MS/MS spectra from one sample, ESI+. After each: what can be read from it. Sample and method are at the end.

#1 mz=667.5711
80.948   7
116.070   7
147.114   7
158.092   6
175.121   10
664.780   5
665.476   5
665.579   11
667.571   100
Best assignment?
Likely inorganic or metal-containing ion. This scan alone may not settle the call. RT 500 s.

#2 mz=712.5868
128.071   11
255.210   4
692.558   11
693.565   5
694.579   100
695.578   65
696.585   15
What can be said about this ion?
Candidate ion formulas, none certain: C38H83NO8P+ (87% of fragment height). Mass differences fit H2O to 694.579. RT 532 s.

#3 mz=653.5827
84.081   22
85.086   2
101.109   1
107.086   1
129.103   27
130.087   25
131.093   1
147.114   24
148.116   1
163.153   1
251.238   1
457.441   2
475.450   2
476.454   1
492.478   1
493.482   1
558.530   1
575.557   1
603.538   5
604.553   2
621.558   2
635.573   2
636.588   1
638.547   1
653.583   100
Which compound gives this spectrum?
Likely formula C39H76N2O5 ([M+H]+, ion C39H77N2O5+). RT 535 s.
Ranked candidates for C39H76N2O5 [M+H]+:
- COC(=O)CCCCCCCCCCCCCCCCCCCCCCCCCCCCCCC(=O)NC(CCCCN)C(=O)O (in silico), p=0.10
- not listed, p=0.90
Fragment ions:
- 84.081 C5H10N+
- 129.103 C6H13N2O+
- 130.087 C6H12NO2+
- 147.114 C6H15N2O2+
- 457.441 C27H57N2O3+
- 492.478 C32H62NO2+
- 558.530 C37H68NO2+ (loss of C2H9NO3)
- 575.557 C37H71N2O2+ (loss of C2H6O3)
- 621.558 C38H73N2O4+ (loss of CH4O)
- 635.573 C39H75N2O4+ (loss of H2O)
- 653.583 C39H77N2O5+ precursor

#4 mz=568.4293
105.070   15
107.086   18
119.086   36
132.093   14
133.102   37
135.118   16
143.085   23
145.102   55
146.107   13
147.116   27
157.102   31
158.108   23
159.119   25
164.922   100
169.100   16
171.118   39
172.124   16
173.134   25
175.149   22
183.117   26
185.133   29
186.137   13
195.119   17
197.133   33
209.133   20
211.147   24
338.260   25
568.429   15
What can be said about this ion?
By mass alone: 145.102 C11H13+, 135.118 C10H15+, 133.102 C10H13+. RT 542 s.

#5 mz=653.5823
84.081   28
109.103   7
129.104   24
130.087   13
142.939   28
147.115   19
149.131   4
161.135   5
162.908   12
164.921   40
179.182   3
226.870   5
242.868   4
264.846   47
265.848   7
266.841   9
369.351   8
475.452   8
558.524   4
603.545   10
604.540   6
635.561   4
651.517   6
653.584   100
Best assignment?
Ion formula probably C39H77N2O5+. This scan alone may not settle the call. RT 544 s.

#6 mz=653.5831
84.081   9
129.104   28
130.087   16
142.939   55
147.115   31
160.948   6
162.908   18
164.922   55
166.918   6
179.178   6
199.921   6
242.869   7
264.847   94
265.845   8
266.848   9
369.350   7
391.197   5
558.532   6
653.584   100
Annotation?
Ion formula probably C39H77N2O5+. This scan alone may not settle the call. Much of the strong signal is not assigned to this ion. RT 546 s.

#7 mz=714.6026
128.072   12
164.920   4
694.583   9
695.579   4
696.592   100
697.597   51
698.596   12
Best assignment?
Candidate ion formulas, none certain: C45H80NO5+ (72% of fragment height). The first would be C45H79NO5 as [M+H]+. If C45H80NO5+: fragments: 696.592 C45H78NO4+, 128.072 C6H10NO2+. Mass differences fit H2O to 696.592. RT 566 s.

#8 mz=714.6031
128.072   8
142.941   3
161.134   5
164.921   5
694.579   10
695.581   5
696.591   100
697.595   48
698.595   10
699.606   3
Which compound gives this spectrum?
Candidate ion formulas, none certain: C45H80NO5+ (74% of fragment height); C40H80N3O7+ (74% of fragment height). The first would be C45H79NO5 as [M+H]+. If C45H80NO5+: fragments: 696.591 C45H78NO4+, 161.134 C12H17+, 128.072 C6H10NO2+. Mass differences fit H2O to 696.591. RT 566 s.

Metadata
Organism: Homo sapiens
Instrument: maXis
Preparation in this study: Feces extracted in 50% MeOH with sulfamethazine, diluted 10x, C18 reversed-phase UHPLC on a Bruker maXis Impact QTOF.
Method: C18 RP-UHPLC, Bruker maXis Impact
Material: feces
Extract: 50% methanol
Treatment: no buffer
Clinical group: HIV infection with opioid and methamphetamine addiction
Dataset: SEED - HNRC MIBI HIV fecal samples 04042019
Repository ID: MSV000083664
